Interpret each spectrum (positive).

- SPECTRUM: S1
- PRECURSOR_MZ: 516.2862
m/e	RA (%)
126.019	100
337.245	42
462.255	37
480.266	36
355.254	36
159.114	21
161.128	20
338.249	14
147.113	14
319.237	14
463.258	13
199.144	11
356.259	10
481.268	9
Neutral losses: 2 H2O to 480.266, 3 H2O to 462.255. Retention 4.3 min.

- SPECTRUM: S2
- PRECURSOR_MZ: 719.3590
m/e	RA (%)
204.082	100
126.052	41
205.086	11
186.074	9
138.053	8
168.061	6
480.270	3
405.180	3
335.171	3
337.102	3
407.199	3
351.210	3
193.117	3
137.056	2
Unassigned. Retention 4.3 min.

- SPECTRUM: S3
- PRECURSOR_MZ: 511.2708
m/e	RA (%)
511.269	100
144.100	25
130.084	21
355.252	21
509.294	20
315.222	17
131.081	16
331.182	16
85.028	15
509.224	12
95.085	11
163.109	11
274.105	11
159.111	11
Ion formula probably C27H43O7S+. This scan alone may not settle the call. Retention 4.4 min.

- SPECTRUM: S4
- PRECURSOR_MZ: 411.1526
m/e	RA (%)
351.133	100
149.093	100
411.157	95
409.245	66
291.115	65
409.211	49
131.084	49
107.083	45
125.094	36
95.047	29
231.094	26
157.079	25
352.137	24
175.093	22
Neutral losses: C2H4O2 to 351.133. Retention 4.4 min.

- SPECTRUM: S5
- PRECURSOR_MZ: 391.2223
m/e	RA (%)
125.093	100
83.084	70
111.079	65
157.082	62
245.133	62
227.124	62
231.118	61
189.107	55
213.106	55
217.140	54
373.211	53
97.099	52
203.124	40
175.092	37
Ion formula probably C19H32N2NaO5+. Another ion of the same compound would help confirm this. Confidence 0.72. Retention 4.4 min.
Assigned peaks: 83.084 = C6H11+; 111.079 = C5H12NaO+; 125.093 = C6H14NaO+; 227.124 = C10H20NaO4+ (loss of C9H12N2O); 373.211 = C19H30N2NaO4+ (loss of H2O)

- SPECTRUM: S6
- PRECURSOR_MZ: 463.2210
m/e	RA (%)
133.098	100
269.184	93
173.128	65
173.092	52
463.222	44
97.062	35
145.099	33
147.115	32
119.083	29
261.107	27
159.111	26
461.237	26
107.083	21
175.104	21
No annotation. Retention 4.5 min.

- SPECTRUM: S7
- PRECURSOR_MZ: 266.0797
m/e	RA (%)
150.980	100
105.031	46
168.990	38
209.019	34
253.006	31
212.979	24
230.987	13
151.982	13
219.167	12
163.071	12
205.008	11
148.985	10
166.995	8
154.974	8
Formula candidates: C7H18NNaO6P+ (56% of fragment height). Retention 4.6 min.

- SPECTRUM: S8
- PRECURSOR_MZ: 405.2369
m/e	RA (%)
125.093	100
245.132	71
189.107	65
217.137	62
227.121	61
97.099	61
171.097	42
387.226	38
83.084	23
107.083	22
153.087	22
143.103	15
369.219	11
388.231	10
Neutral losses: H2O to 387.226, 2 H2O to 369.219. By mass alone: 83.084 C6H11+. Retention 4.7 min.

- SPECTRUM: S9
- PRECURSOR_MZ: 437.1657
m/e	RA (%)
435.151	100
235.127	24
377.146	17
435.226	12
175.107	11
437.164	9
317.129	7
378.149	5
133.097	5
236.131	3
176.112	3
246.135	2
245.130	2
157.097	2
Formula candidates: C23H25N4O3S+ (93% of fragment height). Neutral losses: C2H4O2 to 377.146. Retention 4.8 min.

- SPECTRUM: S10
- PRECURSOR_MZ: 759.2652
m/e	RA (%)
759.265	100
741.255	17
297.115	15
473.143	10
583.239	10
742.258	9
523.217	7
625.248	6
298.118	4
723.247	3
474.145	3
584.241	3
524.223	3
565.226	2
Formula candidates: C41H43O14+ (96% of fragment height); C29H47N2O21+ (96% of fragment height); C48H39O9+ (97% of fragment height). Top candidate: [M+H]+ of C41H42O14. If C41H43O14+: fragment formulas: 741.255 C41H41O13+, 723.247 C41H39O12+, 297.115 C18H17O4+. Neutral losses: H2O to 741.255, 2 H2O to 723.247, C6H8O6 to 583.239. Retention 4.8 min.

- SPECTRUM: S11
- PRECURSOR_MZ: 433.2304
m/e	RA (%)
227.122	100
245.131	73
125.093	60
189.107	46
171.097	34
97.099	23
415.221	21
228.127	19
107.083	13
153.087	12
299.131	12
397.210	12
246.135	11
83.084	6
Neutral losses: H2O to 415.221, 2 H2O to 397.210. By mass alone: 83.084 C6H11+. Retention 4.8 min.

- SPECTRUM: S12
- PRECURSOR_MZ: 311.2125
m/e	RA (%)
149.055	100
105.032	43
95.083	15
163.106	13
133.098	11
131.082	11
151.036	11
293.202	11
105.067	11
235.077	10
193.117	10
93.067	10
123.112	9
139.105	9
Neutral losses: H2O to 293.202. Retention 4.9 min.

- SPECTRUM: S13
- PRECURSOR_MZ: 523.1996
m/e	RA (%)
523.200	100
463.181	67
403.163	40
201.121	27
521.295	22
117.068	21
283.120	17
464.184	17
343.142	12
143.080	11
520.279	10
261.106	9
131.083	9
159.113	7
Neutral losses: C2H4O2 to 463.181. Retention 5.0 min.

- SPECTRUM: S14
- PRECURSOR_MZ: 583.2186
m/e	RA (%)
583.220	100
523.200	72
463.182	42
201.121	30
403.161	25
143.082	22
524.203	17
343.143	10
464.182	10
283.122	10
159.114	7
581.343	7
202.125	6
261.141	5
Formula candidates: C27H36N4NaO7S+ (93% of fragment height). Neutral losses: C2H4O2 to 523.200, C6H12O6 to 403.161. Retention 5.0 min.

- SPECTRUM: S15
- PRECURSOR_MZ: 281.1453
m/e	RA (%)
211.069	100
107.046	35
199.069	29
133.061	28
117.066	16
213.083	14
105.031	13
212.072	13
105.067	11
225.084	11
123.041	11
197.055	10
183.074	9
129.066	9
Neutral losses: C4H8 to 225.084, C5H8 to 213.083. Retention 5.1 min.

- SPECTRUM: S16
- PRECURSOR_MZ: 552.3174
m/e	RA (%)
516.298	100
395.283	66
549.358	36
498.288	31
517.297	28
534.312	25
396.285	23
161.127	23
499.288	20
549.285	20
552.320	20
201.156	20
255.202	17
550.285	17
Neutral losses: H2O to 534.312, 2 H2O to 516.298, 3 H2O to 498.288. Retention 5.2 min.

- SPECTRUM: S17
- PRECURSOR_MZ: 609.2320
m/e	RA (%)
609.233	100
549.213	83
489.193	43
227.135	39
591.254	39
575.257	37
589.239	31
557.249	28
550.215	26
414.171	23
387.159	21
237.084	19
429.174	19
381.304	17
Ion formula probably C31H38NaO11+. Retention 5.3 min.

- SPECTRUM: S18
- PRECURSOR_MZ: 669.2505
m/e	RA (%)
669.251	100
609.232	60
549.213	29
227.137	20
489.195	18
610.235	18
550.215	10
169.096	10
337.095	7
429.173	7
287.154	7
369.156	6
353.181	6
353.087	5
Neutral losses: C2H4O2 to 609.232. Retention 5.3 min.

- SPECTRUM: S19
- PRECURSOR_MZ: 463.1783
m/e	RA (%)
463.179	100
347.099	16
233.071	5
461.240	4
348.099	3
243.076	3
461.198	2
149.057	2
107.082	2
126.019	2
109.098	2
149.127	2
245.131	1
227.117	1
By mass alone: 149.127 C6H17N2O2+. Retention 5.4 min.

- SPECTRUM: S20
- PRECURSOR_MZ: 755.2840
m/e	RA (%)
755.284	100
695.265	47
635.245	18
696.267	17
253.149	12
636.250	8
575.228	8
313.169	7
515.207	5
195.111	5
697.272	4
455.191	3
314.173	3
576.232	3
Neutral losses: C2H4O2 to 695.265, C6H12O6 to 575.228. Retention 5.5 min.

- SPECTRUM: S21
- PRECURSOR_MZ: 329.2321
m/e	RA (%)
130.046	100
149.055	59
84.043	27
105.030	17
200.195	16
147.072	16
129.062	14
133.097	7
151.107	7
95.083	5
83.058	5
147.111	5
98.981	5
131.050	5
Ion formula probably C18H33O5+. Another ion of the same compound would help confirm this. Much of the strong signal is not assigned to this ion. Retention 5.5 min.

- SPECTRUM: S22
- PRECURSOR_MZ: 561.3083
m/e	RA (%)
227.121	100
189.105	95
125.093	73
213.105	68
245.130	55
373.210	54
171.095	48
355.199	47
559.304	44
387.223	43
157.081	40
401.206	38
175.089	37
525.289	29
Neutral losses: 2 H2O to 525.289. Retention 5.5 min.

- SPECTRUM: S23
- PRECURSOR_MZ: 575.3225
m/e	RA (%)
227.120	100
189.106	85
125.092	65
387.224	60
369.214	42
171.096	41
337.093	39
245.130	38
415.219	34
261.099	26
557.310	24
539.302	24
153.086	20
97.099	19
Neutral losses: H2O to 557.310, 2 H2O to 539.302. Retention 5.7 min.

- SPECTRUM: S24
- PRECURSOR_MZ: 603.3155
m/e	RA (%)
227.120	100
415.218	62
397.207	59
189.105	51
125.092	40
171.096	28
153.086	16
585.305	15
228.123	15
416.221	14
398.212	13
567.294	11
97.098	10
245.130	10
Neutral losses: H2O to 585.305, 2 H2O to 567.294. Retention 5.8 min.

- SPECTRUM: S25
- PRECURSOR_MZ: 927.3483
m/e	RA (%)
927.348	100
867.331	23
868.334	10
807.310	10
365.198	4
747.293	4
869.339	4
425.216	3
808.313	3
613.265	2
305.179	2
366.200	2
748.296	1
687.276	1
Neutral losses: C2H4O2 to 867.331, C6H12O6 to 747.293. Retention 5.9 min.

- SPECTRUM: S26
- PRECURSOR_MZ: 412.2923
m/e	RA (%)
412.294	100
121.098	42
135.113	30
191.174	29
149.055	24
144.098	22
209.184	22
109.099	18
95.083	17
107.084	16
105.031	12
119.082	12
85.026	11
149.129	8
No confident match or formula. Retention 6.0 min.

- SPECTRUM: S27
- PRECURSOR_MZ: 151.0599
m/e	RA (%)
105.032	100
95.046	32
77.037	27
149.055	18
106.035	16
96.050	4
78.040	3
Likely formula C6H6N4O ([M+H]+, ion C6H7N4O+). This scan alone may not settle the call. Confidence 0.75. Retention 6.0 min.

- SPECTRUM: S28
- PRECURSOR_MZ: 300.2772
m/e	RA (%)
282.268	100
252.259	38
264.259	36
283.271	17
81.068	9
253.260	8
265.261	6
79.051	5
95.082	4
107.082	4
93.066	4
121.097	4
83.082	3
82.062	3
Neutral losses: H2O to 282.268, 2 H2O to 264.259. Retention 6.3 min.

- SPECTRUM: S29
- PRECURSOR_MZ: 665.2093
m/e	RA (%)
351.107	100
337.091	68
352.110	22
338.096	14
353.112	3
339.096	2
Formula candidates: C31H37O16+ (100% of fragment height). Top candidate: [M+H]+ of C31H36O16. Retention 6.4 min.

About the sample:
Source: Homo sapiens
Instrument: maXis
Preparation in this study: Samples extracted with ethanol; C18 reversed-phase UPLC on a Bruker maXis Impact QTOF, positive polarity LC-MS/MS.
Clinical group: healthy late preterm infant
Material: feces
Method: C18 RP-UPLC maXis Impact positive mode
